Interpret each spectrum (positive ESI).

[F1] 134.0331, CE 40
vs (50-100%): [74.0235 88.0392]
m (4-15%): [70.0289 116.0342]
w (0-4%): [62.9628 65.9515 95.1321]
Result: Small ions: 88.0392 C3H6NO2+, 74.0235 C2H4NO2+, 70.0289 C3H4NO+. The spectrum may be mixed. Retention time: 561 s.

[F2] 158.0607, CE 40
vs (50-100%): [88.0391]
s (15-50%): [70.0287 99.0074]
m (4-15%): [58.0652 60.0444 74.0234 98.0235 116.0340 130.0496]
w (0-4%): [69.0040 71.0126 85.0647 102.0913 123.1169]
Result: Unknown. The spectrum may be mixed. Retention time: 561 s.

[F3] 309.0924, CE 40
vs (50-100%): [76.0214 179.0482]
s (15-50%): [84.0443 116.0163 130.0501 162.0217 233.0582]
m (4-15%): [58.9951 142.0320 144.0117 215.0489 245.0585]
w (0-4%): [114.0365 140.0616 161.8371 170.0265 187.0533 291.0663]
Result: Small ions: 130.0501 C5H8NO3+, 84.0443 C4H6NO+. Commonly read as 84.0443 (glutamate or glutamine fragment), though other structures fit. Retention time: 561 s.

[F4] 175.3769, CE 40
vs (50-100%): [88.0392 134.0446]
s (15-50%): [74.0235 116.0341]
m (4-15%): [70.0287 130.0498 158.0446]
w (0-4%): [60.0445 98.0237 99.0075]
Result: Unassigned. Retention time: 562 s.

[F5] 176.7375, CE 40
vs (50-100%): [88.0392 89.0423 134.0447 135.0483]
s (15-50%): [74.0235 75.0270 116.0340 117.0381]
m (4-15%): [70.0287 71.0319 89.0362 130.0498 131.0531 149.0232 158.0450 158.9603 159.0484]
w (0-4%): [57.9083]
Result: No confident match or formula. The spectrum may be mixed. Retention time: 562 s.

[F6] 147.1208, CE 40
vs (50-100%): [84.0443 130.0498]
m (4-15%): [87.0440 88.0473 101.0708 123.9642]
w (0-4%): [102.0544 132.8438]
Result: Composition C7H16NO2+; not identified further. What was isolated is the M+1 isotope of that ion. The spectrum may be mixed. Retention time: 562 s.

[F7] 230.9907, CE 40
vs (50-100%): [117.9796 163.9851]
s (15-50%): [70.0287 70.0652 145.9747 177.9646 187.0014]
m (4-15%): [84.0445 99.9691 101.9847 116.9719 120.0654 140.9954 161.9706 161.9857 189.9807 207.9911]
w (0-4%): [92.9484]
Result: Likely inorganic or metal-containing ion. Retention time: 562 s.

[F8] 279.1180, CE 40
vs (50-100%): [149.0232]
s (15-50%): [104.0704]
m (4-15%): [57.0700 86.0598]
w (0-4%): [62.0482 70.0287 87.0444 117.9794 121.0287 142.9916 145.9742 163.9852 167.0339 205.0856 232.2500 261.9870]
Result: Small ions: 104.0704 C4H10NO2+, 86.0598 C4H8NO+, 57.0700 C4H9+. The spectrum may be mixed. Retention time: 564 s.

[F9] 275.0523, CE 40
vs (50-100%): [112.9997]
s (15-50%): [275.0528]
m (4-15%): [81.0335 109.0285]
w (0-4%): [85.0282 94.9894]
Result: [M+H]+ of C7H15O9P; best candidate, uncertain: COP(=O)(O)OC1C(O)C(O)C(O)C(O)C1O. Retention time: 564 s.
Structure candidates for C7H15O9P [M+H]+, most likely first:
  COP(=O)(O)OC1C(O)C(O)C(O)C(O)C1O, p=66%
  other, p=34%
Fragment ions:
  275.0528 C7H16O9P+ (precursor)
  112.9997 CH6O4P+ (C6H10O5 lost)
  109.0285 C6H5O2+ (CH11O7P lost)
  81.0335 C5H5O+ (C2H11O8P lost)

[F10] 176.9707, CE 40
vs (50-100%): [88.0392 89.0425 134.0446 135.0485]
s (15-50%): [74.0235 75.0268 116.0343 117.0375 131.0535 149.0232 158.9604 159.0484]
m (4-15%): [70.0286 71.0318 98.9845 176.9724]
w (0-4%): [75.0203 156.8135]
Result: Tentative composition CH7O6P2+. Some main peaks are unassigned, so the spectrum may be mixed. The spectrum may be mixed. Retention time: 565 s.

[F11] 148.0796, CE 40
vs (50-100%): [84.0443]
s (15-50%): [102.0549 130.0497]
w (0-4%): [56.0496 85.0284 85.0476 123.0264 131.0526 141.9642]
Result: Likely Glutamine, NC(=O)CCC(N)C(=O)O (C5H10N2O3, [M+H]+). Class: Carboxylic acids and derivatives. What was isolated is the M+1 isotope of that ion. The spectrum may be mixed. Retention time: 565 s.

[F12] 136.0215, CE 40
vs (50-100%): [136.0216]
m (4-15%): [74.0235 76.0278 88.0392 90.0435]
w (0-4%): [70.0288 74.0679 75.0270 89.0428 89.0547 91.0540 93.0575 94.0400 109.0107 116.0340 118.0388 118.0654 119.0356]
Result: Tentative composition C7H6NS+. A better scan would help confirm this. The spectrum may be mixed. Retention time: 565 s.

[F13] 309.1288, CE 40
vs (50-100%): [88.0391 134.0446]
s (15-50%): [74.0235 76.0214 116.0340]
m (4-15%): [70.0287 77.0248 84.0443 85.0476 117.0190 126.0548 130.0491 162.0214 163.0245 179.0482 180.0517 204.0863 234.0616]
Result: Tentative composition C11H21N2O8+. This spectrum alone may not be enough to confirm it. The spectrum may be mixed. Retention time: 565 s.
Fragment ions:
  234.0616 C8H12NO7+ (C3H9NO lost)
  204.0863 C8H14NO5+ (C3H7NO3 lost)
  163.0245 C5H7O6+ (C6H14N2O2 lost)
  134.0446 C4H8NO4+ (C7H13NO4 lost)
  130.0491 C5H8NO3+ (C6H13NO5 lost)
  126.0548 C6H8NO2+ (C5H13NO6 lost)
  117.0190 C4H5O4+ (C7H16N2O4 lost)
  116.0340 C4H6NO3+ (C7H15NO5 lost)
  88.0391 C3H6NO2+
  84.0443 C4H6NO+
  74.0235 C2H4NO2+
  70.0287 C3H4NO+

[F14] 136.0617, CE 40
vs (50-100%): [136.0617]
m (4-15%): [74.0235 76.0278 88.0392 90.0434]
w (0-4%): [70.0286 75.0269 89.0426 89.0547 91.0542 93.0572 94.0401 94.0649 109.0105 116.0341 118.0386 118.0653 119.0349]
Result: Tentative composition C5H6N5+. The spectrum may be mixed. Retention time: 565 s.

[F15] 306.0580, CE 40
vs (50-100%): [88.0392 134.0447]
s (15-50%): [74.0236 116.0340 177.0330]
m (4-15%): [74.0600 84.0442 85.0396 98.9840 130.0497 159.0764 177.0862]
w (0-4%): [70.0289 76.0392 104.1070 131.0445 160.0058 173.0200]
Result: Small ions: 130.0497 C5H8NO3+, 116.0340 C4H6NO3+, 88.0392 C3H6NO2+, 84.0442 C4H6NO+, 74.0600 C3H8NO+, 74.0236 C2H4NO2+. Formula candidates: C7H17NO10P+ (71% of fragment height). Retention time: 566 s.

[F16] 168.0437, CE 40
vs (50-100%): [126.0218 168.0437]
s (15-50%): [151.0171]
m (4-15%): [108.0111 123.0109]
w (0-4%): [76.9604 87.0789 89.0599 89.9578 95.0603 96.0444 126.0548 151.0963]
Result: [M+H]+ of C3H9N3O3S; best candidate, uncertain: 2-carbamimidamidoethanesulfonic acid, N=C(N)NCCS(=O)(=O)O. Class: Organic sulfonic acids and derivatives. Retention time: 566 s.
Structure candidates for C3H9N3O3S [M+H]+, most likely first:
  2-carbamimidamidoethanesulfonic acid, N=C(N)NCCS(=O)(=O)O, p=70%
  other, p=30%
Fragment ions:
  168.0437 C3H10N3O3S+ (precursor)
  151.0171 C3H7N2O3S+ (NH3 lost)
  126.0218 C2H8NO3S+ (CH2N2 lost)
  108.0111 C2H6NO2S+ (CH4N2O lost)

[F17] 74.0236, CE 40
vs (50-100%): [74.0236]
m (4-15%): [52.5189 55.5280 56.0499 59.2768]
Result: Composition C2H4NO2+; not identified further. Possibly formed in the source. Retention time: 566 s.

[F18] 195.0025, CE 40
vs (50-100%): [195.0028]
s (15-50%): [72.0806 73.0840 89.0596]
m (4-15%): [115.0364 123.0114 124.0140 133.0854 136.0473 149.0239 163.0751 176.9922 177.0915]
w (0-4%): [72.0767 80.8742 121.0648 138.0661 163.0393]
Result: Composition C3H9NaO6P+; not identified further. Possibly formed in the source. Retention time: 566 s.

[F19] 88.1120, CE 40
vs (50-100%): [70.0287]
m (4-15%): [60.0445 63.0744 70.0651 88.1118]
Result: Tentative composition C5H14N+. The spectrum may be mixed. Retention time: 566 s.

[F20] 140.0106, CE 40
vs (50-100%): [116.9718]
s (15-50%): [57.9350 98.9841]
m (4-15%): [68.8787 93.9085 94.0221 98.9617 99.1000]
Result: Likely inorganic or metal-containing ion. Retention time: 567 s.

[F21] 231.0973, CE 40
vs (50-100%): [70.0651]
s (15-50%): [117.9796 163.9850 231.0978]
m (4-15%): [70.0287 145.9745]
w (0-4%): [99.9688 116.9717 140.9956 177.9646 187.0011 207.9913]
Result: Ion C9H15N2O5+, likely [M+H]+ of C9H14N2O5; structure open. Retention time: 567 s.
Structure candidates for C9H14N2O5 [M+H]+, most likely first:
  H-Pro-Asp-OH, O=C(O)CC(NC(=O)C1CCCN1)C(=O)O, p=12%
  Aspartyl-proline, NC(CC(=O)O)C(=O)N1CCCC1C(=O)O, p=3%
  other, p=85%
Fragment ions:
  231.0978 C9H15N2O5+ (precursor)
  70.0651 C4H8N+ (C5H7NO5 lost)
  70.0287 C3H4NO+ (C6H11NO4 lost)

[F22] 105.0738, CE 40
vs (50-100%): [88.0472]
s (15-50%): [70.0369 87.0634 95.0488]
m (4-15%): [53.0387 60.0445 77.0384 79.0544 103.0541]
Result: Tentative composition C4H10NO2+. What was isolated is the M+1 isotope of that ion. Retention time: 568 s.

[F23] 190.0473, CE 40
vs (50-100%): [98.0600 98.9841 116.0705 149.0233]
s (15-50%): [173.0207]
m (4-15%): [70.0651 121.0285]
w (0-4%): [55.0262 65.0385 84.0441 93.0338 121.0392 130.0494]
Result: Ion C8H9NNaO3+, likely [M+Na]+ of C8H9NO3; structure open. The spectrum may be mixed. Retention time: 568 s.
Fragment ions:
  173.0207 C8H6NaO3+ (NH3 lost)
  149.0233 C8H5O3+ (H4NNa lost)
  121.0285 C7H5O2+ (CH4NNaO lost)
  98.0600 C5H8NO+ (C3HNaO2 lost)
  70.0651 C4H8N+ (C4HNaO3 lost)

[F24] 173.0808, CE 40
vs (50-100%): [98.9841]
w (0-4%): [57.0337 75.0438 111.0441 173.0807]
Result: Tentative composition C8H13O4+. Possibly formed in the source. Some main peaks are unassigned, so the spectrum may be mixed. The spectrum may be mixed. Retention time: 568 s.

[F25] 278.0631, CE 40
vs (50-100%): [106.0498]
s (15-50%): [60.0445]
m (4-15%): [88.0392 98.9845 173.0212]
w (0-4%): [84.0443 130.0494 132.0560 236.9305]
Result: Tentative composition C6H17NO9P+. Another ion of the same compound would help confirm this. Retention time: 568 s.
Fragment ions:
  173.0212 C3H10O6P+ (C3H7NO3 lost)
  106.0498 C3H8NO3+ (C3H9O6P lost)
  98.9845 H4O4P+ (C6H13NO5 lost)
  88.0392 C3H6NO2+ (C3H11O7P lost)
  60.0445 C2H6NO+

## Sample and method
Acquired on: Thermo Q Exactive HF-X Orbitrap
This injection: run type: pooled QC; method: data-dependent MS/MS, positive mode; chromatography: HILIC; SeQuant ZIC- pHILIC (150 x 2.1mm,5um); material: Brain
Dataset: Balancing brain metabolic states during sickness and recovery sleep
